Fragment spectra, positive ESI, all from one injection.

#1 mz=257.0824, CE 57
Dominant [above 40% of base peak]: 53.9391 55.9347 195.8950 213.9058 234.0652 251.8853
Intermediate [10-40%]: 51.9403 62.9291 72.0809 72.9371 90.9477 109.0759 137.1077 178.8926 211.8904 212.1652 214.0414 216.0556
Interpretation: Unknown. The spectrum may be mixed. Observed at 63 s.

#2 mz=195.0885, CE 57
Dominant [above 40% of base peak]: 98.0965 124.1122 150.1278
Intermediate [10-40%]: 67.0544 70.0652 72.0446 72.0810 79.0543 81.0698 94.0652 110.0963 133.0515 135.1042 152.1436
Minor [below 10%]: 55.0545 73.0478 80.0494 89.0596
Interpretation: Small ions: 133.0515 C6H5N4+, 124.1122 C8H14N+, 98.0965 C6H12N+, 94.0652 C6H8N+, 89.0596 C4H9O2+, 80.0494 C5H6N+, 79.0543 C6H7+, 72.0810 C4H10N+, 72.0446 C3H6NO+, 70.0652 C4H8N+, 67.0544 C5H7+, 55.0545 C4H7+. The spectrum may be mixed. Observed at 64 s.

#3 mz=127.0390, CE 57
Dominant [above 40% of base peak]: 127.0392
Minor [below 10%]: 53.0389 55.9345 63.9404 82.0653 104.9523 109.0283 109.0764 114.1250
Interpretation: Ion formula C6H7O3+; adduct and structure open. The spectrum may be mixed. Observed at 67 s.

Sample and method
Species named by the depositors: Eggerthella lenta
MS platform: Thermo Q Exactive HF hybrid Orbitrap
This injection: chromatography: HILIC; ACQUITY UPLC BEH Amide (150 x 2.1mm,1.7um); material: Bacterial culture supernatant
Data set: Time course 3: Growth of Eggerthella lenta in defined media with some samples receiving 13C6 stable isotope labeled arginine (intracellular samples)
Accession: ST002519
